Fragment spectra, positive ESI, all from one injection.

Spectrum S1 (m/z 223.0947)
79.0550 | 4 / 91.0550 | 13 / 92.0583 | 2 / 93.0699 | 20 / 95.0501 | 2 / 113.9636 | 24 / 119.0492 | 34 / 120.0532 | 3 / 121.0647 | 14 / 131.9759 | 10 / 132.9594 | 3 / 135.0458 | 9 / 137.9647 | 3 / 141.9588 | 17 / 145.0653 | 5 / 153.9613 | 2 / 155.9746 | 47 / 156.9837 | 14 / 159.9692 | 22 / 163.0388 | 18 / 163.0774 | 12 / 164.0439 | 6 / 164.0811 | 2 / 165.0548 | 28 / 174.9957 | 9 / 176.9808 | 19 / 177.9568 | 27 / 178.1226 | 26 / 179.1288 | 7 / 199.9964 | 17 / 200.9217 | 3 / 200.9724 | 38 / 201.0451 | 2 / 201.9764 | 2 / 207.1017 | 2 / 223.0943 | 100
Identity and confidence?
Ion formula probably C10H16NaO4+. This scan alone may not settle the call. Some main peaks are unassigned, so the spectrum may be mixed. It comes off at 1.5 min.

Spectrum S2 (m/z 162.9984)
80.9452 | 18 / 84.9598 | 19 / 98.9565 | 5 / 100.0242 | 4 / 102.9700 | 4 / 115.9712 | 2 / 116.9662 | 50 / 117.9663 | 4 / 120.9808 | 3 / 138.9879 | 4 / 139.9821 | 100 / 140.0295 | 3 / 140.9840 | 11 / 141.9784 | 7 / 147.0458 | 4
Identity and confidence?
Likely inorganic or metal-containing ion. Confidence 0.80. It comes off at 1.5 min.

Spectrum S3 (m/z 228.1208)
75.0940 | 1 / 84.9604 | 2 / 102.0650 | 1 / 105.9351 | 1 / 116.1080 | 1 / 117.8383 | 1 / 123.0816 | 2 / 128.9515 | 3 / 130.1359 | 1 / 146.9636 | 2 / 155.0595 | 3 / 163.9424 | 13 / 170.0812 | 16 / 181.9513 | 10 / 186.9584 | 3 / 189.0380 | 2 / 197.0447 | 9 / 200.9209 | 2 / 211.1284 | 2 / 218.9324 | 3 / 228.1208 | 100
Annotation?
Low-mass fragments fit 116.1080 C6H14NO+. It comes off at 1.6 min.

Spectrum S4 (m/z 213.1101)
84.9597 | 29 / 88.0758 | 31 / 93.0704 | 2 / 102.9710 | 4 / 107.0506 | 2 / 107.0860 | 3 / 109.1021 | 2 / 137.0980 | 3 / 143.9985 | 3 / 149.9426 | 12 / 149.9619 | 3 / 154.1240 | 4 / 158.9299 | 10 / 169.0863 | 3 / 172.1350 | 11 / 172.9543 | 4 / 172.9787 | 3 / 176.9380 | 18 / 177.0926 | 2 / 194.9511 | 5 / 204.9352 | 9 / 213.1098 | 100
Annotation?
Low-mass fragments fit 88.0758 C4H10NO+. It comes off at 1.6 min.

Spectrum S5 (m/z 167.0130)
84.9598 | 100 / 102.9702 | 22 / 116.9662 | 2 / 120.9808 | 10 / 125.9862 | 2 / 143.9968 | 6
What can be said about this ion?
Likely inorganic or metal-containing ion. Confidence 0.80. It comes off at 1.6 min.

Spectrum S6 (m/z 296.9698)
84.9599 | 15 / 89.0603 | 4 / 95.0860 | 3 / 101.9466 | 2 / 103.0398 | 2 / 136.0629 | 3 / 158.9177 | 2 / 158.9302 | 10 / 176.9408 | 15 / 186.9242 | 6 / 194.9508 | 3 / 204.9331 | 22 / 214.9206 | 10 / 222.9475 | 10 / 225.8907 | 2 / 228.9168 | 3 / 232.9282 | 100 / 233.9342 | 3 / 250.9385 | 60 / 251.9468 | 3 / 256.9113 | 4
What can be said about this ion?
Likely inorganic or metal-containing ion. Confidence 0.80. It comes off at 1.6 min.

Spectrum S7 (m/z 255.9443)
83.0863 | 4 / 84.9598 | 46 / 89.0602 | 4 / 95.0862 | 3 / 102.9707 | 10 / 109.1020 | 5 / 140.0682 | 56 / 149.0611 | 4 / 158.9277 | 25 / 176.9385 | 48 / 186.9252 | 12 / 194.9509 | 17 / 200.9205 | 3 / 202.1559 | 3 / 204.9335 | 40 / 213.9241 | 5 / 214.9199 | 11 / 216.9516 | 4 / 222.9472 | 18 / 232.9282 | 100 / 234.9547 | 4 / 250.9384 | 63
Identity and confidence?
Likely inorganic or metal-containing ion. Confidence 0.80. It comes off at 1.7 min.

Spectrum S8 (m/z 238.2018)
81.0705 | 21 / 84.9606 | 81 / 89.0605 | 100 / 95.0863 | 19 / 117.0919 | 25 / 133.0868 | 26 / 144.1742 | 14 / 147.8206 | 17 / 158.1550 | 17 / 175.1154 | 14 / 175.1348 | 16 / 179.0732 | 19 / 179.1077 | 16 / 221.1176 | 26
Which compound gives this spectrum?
Ion formula probably C11H28NO4+. This spectrum alone may not be enough to confirm it. It comes off at 1.7 min.

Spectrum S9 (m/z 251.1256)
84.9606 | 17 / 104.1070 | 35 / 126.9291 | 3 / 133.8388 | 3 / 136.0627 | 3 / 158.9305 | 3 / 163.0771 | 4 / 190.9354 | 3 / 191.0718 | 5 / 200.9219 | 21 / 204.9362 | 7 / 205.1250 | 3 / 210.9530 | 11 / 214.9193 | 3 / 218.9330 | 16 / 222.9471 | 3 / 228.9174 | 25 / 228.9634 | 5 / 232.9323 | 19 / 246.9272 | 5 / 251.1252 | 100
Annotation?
Ion formula probably C12H20NaO4+. Another ion of the same compound would help confirm this. Some main peaks are unassigned, so the spectrum may be mixed. It comes off at 1.7 min.

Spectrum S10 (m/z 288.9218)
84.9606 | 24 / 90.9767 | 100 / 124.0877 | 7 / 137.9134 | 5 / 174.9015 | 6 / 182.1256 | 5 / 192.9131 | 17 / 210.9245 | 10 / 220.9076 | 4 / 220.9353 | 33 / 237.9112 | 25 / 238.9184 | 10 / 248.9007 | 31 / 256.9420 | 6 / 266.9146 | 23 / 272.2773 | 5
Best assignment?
Likely inorganic or metal-containing ion. Confidence 0.80. It comes off at 1.7 min.

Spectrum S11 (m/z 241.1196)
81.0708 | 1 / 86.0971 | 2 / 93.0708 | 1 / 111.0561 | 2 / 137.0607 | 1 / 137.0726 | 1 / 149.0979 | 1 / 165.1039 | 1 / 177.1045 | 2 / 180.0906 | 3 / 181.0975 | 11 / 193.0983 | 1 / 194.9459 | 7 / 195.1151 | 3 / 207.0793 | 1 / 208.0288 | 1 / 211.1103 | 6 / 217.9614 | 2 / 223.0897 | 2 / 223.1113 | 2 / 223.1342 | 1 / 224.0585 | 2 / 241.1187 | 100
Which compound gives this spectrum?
Precursor loses CH2O2 to 195.1151, C2H4O2 to 181.0975, CH2O2 + H2O to 177.1045. Low-mass fragments fit 111.0561 C5H7N2O+, 93.0708 C7H9+, 86.0971 C5H12N+, 81.0708 C6H9+. Often a marker: 86.0971 (leucine or isoleucine immonium); isomers are possible. It comes off at 1.8 min.

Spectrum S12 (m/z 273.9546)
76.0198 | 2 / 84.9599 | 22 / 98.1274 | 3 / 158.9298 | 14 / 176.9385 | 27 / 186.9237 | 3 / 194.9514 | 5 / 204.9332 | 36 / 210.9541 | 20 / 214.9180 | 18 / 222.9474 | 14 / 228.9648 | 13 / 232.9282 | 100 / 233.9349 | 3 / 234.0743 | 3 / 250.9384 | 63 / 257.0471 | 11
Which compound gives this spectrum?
Likely inorganic or metal-containing ion. Confidence 0.80. It comes off at 1.8 min.

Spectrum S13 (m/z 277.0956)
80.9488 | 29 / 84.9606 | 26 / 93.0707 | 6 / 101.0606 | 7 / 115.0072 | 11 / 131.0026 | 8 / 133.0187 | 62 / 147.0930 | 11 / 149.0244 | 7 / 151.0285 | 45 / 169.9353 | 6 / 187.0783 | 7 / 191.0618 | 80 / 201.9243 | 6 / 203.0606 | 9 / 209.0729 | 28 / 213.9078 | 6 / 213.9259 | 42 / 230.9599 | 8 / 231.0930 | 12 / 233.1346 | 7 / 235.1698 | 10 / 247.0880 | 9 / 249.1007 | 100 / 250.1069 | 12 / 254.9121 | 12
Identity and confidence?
Likely calcium adduct ion: CaC11H20NO3Na+. Confidence 0.52. It comes off at 1.8 min.

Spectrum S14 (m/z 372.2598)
89.0598 | 84 "C4H9O2+" / 99.0448 | 6 "C5H7O2+" / 103.0396 | 8 "C4H7O3+" / 133.0858 | 100 "C6H13O3+" / 140.0700 | 6 / 177.1140 | 13 / 194.0462 | 9 / 205.1558 | 6 / 206.8101 | 6 / 327.2009 | 83 "C14H31O8+ loss of C2H7N" / 328.2070 | 14 / 346.3005 | 6
What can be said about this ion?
Ion C16H38NO8+, likely [M+NH4]+ of C16H34O8; structure open. Confidence 0.86. It comes off at 1.8 min.
Chance of each structure for C16H34O8 [M+NH4]+: CCOCCOCCOCCOCCOCCOCCOCCO, p=0.30; CCC(O)COCCOCCOCCOCCOCCOCCO, p=0.05; something else, p=0.65

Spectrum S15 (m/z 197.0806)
93.0700 | 3 / 95.0492 | 3 / 106.9921 | 4 / 113.9648 | 2 / 122.0600 | 4 / 123.0443 | 5 "C7H7O2+ loss of C3H6O2" / 125.0025 | 9 / 125.0598 | 27 "C7H9O2+ loss of C3H4O2" / 126.0644 | 2 / 126.9566 | 2 / 140.0706 | 46 / 141.0758 | 2 / 149.0616 | 3 / 150.0549 | 10 / 151.0390 | 100 "C8H7O3+ loss of C2H6O" / 151.0773 | 4 / 152.0425 | 10 / 158.0028 | 5 / 174.9854 | 8 / 176.0160 | 3 / 178.0498 | 8 / 179.0555 | 6 / 179.0700 | 36 "C10H11O3+ loss of H2O" / 180.0741 | 4 / 197.0835 | 12
Annotation?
Ion C10H13O4+, likely [M+H]+ of C10H12O4; structure open. This scan alone may not settle the call. Confidence 0.75. It comes off at 1.8 min.

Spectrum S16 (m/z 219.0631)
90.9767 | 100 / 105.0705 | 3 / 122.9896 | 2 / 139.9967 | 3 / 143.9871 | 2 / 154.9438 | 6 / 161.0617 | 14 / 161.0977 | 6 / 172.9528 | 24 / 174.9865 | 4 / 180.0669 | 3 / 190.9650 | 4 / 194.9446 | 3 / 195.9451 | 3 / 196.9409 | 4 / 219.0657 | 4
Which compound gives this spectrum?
Ion formula C10H12NaO4+; adduct and structure open. Another ion of the same compound would help confirm this. Some main peaks are unassigned, so the spectrum may be mixed. It comes off at 1.8 min.

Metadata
Sample origin: Zea mays with Bacillus subtilis
MS platform: Q-Exactive
Preparation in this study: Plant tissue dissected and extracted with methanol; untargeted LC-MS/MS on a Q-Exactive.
This injection: extract: methanol; treatment: Bacillus subtilis inoculation; material: corn plant tissue
Title: Corn-Bacillus Interaction V
Repository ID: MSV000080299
